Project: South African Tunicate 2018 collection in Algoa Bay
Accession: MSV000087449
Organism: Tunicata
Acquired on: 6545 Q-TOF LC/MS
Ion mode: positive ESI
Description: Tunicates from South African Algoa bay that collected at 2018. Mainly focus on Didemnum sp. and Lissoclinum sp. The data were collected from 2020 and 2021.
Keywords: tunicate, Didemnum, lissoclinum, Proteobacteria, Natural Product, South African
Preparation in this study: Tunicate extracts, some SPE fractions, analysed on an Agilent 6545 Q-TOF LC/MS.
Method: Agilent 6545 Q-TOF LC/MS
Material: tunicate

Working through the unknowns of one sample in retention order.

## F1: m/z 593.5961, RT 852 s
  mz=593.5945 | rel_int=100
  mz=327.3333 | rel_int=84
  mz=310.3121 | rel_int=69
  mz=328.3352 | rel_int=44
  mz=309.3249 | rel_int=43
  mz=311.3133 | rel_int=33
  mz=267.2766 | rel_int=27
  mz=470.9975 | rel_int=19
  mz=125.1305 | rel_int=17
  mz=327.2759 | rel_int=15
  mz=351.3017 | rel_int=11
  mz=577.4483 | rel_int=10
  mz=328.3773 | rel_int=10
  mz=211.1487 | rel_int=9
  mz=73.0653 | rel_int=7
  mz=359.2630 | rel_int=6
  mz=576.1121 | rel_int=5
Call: Ion formula probably C38H77N2O2+. This scan alone may not settle the call.

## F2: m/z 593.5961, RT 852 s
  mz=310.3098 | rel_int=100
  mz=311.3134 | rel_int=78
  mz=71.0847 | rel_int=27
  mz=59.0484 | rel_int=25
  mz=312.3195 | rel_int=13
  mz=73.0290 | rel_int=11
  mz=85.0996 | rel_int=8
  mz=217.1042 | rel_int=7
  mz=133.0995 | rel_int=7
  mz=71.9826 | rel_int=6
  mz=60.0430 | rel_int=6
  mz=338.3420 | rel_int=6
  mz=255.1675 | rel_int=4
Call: [M+H]+ of C38H76N2O2; a weak lead is CCCCCCCCCCCCCCCCCC(=O)NCCNC(=O)CCCCCCCCCCCCCCCCC or something close to it. This scan alone may not settle the call. (p = 0.60).
Peaks: 59.0484 C3H7O+ | 71.0847 C5H11+ | 73.0290 C3H5O2+ | 310.3098 C20H40NO+ | 338.3420 C22H44NO+
Structure candidates for C38H76N2O2 [M+H]+, most likely first: CCCCCCCCCCCCCCCCCC(=O)NCCNC(=O)CCCCCCCCCCCCCCCCC: 0.60 | other: 0.40

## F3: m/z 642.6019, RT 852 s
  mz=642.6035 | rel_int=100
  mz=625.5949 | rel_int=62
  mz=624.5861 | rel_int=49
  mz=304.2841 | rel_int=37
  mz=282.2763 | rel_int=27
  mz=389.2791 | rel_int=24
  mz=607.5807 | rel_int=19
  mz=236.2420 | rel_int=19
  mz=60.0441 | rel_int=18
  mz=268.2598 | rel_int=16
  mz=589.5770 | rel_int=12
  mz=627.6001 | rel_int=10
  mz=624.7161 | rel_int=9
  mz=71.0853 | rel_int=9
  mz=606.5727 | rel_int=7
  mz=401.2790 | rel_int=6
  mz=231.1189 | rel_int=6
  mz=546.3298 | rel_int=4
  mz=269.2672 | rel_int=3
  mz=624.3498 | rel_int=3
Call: Ion formula probably C39H80NO5+.

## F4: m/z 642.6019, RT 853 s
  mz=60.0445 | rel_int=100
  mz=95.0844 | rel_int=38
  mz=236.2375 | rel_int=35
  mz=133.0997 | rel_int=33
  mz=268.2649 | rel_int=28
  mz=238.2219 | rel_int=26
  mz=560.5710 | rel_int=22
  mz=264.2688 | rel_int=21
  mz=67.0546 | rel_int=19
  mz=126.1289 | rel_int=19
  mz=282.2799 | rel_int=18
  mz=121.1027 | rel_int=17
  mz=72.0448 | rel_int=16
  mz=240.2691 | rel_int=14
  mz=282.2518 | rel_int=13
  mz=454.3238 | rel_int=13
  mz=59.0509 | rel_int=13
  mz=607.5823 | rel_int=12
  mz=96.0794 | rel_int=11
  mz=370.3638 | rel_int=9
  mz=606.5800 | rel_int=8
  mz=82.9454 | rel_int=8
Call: Likely the lipid Cer 39:0;O4 (C39H79NO5, [M+H]+).

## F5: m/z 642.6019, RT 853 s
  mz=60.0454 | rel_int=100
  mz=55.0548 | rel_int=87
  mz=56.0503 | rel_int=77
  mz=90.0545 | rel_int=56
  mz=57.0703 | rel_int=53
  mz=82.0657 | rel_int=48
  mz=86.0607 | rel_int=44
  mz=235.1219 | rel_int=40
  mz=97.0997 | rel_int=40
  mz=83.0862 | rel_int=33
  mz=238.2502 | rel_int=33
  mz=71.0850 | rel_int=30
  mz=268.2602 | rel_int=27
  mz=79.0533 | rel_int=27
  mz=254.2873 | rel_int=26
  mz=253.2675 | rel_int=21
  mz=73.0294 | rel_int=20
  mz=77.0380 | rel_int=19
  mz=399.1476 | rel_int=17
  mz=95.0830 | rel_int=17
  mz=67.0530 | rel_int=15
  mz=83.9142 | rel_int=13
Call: Ion formula probably C39H80NO5+. (p = 0.85).
Peaks: 55.0548 C4H7+ | 57.0703 C4H9+ | 71.0850 C5H11+ | 77.0380 C6H5+ | 79.0533 C6H7+ | 83.0862 C6H11+

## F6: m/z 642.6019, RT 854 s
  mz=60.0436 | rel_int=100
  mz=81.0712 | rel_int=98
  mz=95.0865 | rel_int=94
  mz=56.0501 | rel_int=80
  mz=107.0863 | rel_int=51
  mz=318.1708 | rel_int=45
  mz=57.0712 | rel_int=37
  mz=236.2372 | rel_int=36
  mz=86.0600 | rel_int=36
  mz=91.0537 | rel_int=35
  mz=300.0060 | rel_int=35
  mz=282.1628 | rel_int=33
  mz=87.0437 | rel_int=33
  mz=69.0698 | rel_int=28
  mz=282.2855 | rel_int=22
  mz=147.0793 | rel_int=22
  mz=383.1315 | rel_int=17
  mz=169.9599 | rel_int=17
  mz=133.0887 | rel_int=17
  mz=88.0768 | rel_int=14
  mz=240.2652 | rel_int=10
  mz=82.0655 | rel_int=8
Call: Ion formula probably C39H80NO5+.

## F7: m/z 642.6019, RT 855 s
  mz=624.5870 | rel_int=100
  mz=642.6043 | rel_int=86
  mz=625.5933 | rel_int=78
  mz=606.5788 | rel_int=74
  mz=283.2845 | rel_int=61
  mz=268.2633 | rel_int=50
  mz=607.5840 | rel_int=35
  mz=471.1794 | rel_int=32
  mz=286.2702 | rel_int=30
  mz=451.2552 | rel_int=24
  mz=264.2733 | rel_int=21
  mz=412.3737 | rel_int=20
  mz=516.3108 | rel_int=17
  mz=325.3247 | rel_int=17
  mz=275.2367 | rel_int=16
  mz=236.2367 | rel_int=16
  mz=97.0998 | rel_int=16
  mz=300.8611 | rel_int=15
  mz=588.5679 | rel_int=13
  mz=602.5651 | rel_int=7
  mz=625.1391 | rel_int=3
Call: Ion formula probably C39H80NO5+.

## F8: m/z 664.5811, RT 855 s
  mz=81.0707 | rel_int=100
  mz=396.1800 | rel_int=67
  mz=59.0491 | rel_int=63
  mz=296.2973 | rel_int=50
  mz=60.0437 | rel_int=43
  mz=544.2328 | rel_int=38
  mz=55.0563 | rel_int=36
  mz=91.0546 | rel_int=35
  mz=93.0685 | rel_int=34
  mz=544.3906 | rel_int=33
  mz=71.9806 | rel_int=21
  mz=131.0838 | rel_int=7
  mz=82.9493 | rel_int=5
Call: Ion formula probably C39H79NNaO5+. Another ion of the same compound would help confirm this.

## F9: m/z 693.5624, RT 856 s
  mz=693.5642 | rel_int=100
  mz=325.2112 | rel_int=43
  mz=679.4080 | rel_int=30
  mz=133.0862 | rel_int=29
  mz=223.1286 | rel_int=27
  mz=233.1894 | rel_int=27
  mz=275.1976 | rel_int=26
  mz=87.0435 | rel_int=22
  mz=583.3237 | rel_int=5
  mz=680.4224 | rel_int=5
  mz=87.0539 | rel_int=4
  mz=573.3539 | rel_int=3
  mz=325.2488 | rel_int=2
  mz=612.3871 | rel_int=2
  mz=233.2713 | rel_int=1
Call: Small ions: 133.0862 C6H13O3+, 87.0435 C4H7O2+.

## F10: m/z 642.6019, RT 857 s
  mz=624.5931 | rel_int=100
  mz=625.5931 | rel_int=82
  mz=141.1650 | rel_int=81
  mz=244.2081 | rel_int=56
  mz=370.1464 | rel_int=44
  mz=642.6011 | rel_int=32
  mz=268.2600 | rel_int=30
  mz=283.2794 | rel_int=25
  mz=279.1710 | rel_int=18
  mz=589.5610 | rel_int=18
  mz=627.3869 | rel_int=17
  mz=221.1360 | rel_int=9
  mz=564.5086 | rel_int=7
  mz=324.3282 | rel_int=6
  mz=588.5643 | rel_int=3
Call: Ion C39H80NO5+, likely [M+H]+ of C39H79NO5; structure open.

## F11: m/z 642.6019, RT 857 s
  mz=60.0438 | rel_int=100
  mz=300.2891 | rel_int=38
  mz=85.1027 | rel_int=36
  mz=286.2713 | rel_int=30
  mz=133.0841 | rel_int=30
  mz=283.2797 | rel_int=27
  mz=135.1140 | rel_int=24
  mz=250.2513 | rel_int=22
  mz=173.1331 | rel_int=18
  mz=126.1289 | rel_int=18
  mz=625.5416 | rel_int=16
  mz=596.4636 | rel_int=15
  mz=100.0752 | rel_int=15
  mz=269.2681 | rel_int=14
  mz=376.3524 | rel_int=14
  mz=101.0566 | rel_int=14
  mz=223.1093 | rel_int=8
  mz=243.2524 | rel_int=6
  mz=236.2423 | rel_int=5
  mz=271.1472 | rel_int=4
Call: Likely the lipid Cer 39:0;O4 (C39H79NO5, [M+H]+).

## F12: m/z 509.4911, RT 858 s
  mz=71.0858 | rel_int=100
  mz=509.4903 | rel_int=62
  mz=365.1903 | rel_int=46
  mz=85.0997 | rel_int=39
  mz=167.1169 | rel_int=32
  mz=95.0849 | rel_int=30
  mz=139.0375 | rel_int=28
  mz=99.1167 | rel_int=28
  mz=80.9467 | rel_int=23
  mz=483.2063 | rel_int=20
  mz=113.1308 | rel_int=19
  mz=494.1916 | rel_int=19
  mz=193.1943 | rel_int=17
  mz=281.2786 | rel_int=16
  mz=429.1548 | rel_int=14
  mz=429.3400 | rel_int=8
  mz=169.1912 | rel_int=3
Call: Small ions: 99.1167 C7H15+, 95.0849 C7H11+, 71.0858 C5H11+.

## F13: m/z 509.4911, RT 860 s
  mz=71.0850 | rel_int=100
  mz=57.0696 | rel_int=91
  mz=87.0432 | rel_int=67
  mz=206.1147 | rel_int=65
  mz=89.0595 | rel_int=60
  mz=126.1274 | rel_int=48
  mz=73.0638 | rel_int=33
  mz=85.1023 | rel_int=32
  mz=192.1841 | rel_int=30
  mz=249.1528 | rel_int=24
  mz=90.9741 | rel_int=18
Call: Small ions: 126.1274 C8H16N+, 89.0595 C4H9O2+, 87.0432 C4H7O2+, 71.0850 C5H11+, 57.0696 C4H9+.

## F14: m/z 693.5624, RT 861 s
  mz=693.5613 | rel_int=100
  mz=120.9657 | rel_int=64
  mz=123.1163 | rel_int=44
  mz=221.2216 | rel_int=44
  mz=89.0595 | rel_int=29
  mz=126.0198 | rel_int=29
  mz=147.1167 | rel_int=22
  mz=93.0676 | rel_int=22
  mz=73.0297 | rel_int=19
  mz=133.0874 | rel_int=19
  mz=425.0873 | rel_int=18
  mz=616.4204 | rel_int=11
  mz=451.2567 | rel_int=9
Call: Small ions: 147.1167 C11H15+, 123.1163 C9H15+, 89.0595 C4H9O2+.

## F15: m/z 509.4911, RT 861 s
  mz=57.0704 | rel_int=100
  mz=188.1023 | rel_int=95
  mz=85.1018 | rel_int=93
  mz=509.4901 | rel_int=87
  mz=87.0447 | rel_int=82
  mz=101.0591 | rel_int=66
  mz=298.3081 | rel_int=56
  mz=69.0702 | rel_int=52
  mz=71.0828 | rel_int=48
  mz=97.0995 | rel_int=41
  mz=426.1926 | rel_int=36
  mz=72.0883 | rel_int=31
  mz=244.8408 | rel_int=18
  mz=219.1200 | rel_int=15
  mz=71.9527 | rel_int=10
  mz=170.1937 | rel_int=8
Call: Small ions: 87.0447 C4H7O2+, 85.1018 C6H13+, 69.0702 C5H9+, 57.0704 C4H9+.
